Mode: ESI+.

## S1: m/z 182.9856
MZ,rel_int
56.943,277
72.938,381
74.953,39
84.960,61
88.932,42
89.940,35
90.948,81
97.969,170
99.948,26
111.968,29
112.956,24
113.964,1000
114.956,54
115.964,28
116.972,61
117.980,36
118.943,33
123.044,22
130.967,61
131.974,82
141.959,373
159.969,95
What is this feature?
Reads as inorganic or metal-containing ion. Estimated probability 0.80. Eluted at 429 s.

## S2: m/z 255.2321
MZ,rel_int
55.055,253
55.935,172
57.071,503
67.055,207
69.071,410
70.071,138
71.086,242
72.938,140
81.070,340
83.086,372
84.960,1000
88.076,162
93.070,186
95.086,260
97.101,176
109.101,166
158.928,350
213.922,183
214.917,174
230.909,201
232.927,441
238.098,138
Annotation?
Ion formula C16H31O2+; adduct and structure open. Estimated probability 1.00. Eluted at 429 s.
Peak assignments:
55.055 = C4H7+
57.071 = C4H9+
67.055 = C5H7+
69.071 = C5H9+
71.086 = C5H11+
81.070 = C6H9+
83.086 = C6H11+
93.070 = C7H9+
95.086 = C7H11+
97.101 = C7H13+
109.101 = C8H13+

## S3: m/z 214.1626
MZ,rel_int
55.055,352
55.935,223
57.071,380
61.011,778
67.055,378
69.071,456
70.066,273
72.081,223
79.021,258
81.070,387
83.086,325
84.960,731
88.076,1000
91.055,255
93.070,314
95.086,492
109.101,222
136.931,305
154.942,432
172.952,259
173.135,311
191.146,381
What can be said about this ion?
Ion formula probably C12H24NS+. This scan alone may not settle the call. Estimated probability 0.79. Eluted at 430 s.
Peak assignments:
55.055 = C4H7+
57.071 = C4H9+
61.011 = C2H5S+
67.055 = C5H7+
69.071 = C5H9+
70.066 = C4H8N+
72.081 = C4H10N+
81.070 = C6H9+
83.086 = C6H11+
91.055 = C7H7+
93.070 = C7H9+
95.086 = C7H11+
109.101 = C8H13+
173.135 = C10H21S+ loss of C2H3N

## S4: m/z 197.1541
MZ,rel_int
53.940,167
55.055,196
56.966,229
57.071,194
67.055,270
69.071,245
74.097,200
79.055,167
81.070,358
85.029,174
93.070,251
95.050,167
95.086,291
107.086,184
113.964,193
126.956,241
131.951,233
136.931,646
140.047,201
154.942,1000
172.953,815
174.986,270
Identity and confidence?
Ion formula probably C12H21O2+. Much of the strong signal is not assigned to this ion. Eluted at 428 s.

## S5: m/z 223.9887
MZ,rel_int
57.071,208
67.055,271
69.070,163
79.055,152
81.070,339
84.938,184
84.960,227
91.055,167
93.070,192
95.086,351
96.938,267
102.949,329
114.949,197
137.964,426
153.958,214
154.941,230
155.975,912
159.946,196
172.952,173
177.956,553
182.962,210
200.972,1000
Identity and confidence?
Reads as inorganic or metal-containing ion. This scan alone may not settle the call. Estimated probability 0.78. Eluted at 430 s.

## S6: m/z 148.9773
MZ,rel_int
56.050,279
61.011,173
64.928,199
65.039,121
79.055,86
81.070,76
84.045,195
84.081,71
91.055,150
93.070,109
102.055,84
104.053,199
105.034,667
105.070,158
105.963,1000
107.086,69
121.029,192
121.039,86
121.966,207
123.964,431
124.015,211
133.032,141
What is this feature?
Reads as inorganic or metal-containing ion. This scan alone may not settle the call. Estimated probability 0.78. Eluted at 427 s.

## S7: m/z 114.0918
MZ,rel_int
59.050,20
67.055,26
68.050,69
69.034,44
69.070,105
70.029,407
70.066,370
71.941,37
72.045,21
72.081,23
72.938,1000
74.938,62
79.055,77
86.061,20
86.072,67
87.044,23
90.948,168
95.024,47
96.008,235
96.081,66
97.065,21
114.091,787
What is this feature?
C6H12NO+; most likely C6H11NO as [M+H]+. No structure assigned. Eluted at 428 s.

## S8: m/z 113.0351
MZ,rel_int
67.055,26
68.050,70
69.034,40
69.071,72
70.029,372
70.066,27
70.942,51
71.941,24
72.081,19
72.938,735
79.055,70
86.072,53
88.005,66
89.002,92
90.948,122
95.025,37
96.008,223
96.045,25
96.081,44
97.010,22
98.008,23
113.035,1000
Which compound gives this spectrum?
Ion formula C4H5N2O2+; adduct and structure open. This scan alone may not settle the call. Eluted at 430 s.

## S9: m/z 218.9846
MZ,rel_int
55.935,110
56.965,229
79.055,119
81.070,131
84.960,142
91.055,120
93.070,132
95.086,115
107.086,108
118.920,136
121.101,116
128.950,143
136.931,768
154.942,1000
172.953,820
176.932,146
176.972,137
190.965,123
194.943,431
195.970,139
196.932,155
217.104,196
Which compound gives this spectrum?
Reads as inorganic or metal-containing ion. Estimated probability 0.80. Eluted at 429 s.

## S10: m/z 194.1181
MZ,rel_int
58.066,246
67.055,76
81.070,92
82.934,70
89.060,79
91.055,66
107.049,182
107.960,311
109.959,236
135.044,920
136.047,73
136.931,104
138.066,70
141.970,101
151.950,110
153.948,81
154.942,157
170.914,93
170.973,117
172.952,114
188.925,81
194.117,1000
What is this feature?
C11H16NO2+; most likely C11H15NO2 as [M+H]+. No structure assigned. Estimated probability 0.82. Eluted at 426 s.
Peak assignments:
58.066 = C3H8N+
67.055 = C5H7+
81.070 = C6H9+
91.055 = C7H7+
107.049 = C7H7O+ loss of C4H9NO
135.044 = C8H7O2+ loss of C3H9N
194.117 = C11H16NO2+ precursor

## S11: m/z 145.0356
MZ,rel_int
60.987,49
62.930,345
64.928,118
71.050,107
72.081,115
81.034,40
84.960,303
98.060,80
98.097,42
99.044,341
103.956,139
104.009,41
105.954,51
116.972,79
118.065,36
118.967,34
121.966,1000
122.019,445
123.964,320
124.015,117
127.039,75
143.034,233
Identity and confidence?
Low-mass fragments fit 99.044 C5H7O2+, 71.050 C4H7O+. Eluted at 429 s.

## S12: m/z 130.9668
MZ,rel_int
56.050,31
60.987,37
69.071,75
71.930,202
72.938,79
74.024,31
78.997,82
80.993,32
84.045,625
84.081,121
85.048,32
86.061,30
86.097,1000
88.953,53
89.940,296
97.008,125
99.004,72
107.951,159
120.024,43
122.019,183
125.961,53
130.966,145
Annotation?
Reads as iron adduct ion (FeC2H5NO2+). This scan alone may not settle the call. Estimated probability 0.95. Eluted at 430 s.

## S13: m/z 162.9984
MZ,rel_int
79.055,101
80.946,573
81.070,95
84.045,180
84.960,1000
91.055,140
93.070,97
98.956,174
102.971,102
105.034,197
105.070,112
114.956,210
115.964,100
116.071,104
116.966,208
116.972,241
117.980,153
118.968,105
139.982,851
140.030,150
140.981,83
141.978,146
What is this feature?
Reads as inorganic or metal-containing ion. Estimated probability 0.80. Eluted at 430 s.

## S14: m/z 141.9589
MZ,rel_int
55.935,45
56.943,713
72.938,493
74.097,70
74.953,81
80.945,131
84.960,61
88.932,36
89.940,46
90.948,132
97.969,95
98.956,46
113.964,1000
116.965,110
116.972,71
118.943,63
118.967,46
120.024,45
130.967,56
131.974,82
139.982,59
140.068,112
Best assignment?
Reads as iron adduct ion (FeC3H4NO2+). Estimated probability 0.97. Eluted at 427 s.

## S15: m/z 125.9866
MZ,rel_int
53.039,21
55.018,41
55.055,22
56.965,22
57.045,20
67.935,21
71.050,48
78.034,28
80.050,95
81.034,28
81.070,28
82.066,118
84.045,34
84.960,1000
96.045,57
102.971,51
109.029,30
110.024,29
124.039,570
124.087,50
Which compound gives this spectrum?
No confident match or formula. Eluted at 429 s.

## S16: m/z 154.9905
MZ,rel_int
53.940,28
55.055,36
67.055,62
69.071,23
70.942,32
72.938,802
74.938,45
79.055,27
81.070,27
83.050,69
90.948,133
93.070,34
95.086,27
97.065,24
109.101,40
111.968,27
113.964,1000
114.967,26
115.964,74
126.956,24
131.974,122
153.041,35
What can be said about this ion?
Reads as iron adduct ion (FeC4H7N2O+). Estimated probability 0.94. Eluted at 430 s.

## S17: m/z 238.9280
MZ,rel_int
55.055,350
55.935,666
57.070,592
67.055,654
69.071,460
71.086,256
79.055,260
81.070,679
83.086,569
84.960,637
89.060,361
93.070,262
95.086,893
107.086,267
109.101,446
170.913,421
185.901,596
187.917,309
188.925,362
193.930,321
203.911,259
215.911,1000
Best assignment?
Reads as inorganic or metal-containing ion. This scan alone may not settle the call. Estimated probability 0.78. Eluted at 428 s.

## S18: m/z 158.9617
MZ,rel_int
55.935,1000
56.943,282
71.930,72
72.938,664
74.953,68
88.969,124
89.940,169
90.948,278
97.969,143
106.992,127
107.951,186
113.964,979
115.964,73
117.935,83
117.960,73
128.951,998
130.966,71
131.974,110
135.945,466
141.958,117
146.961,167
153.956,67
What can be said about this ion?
Reads as inorganic or metal-containing ion. Estimated probability 0.80. Eluted at 429 s.

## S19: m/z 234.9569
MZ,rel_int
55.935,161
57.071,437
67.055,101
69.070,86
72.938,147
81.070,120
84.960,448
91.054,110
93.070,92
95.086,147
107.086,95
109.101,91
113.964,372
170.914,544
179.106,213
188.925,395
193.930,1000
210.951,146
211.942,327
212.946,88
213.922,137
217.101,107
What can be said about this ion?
Reads as inorganic or metal-containing ion. This scan alone may not settle the call. Estimated probability 0.78. Eluted at 428 s.

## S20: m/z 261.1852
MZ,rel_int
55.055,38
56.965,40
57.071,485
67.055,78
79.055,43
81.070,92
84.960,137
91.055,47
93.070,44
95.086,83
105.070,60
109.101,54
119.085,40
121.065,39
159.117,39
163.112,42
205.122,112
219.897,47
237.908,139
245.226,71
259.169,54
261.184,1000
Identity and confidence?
Ion formula probably C17H25O2+. Estimated probability 0.83. Eluted at 429 s.
Peak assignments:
55.055 = C4H7+
57.071 = C4H9+
67.055 = C5H7+
79.055 = C6H7+
81.070 = C6H9+
91.055 = C7H7+
93.070 = C7H9+
95.086 = C7H11+
105.070 = C8H9+
109.101 = C8H13+
119.085 = C9H11+
121.065 = C8H9O+
159.117 = C12H15+
163.112 = C11H15O+ loss of C6H10O
205.122 = C13H17O2+ loss of C4H8
261.184 = C17H25O2+ precursor
Candidates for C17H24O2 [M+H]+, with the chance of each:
5% CC#CC1(O)C=C(C(C)(C)C)C(=O)C(C(C)(C)C)=C1
5% 2-ethyl-2-methyl-3-(3-methyl-5-phenoxypent-3-enyl)oxirane, CCC1(C)OC1CCC(C)=CCOc1ccccc1
90% something else

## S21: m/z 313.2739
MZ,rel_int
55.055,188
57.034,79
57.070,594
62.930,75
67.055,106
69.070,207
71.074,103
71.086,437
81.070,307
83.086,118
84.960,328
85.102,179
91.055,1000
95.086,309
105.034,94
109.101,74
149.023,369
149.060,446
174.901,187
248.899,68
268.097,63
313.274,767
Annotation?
A weak lead: MG 16:0, C19H38O4, [M+H-H2O]+. Estimated probability 0.52. Eluted at 431 s.
Peak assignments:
55.055 = C4H7+
57.034 = C3H5O+
57.070 = C4H9+
67.055 = C5H7+
69.070 = C5H9+
71.086 = C5H11+
81.070 = C6H9+
83.086 = C6H11+
85.102 = C6H13+
91.055 = C7H7+
95.086 = C7H11+
109.101 = C8H13+
313.274 = C19H37O3+ precursor

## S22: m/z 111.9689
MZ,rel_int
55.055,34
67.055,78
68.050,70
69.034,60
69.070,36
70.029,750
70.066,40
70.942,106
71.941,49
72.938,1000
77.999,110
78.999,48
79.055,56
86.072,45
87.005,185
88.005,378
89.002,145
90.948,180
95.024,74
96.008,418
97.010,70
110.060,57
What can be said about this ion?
No confident match or formula. Eluted at 427 s.

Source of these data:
Species: Mus musculus
MS platform: Q Exactive Plus
Preparation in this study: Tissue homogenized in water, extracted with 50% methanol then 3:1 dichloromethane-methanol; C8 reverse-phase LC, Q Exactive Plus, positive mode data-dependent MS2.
Time: 10 days of treatment
Material: large intestine tissue
Health: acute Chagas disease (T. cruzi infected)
Treatment: vehicle
Intestine segment position: A
Dataset: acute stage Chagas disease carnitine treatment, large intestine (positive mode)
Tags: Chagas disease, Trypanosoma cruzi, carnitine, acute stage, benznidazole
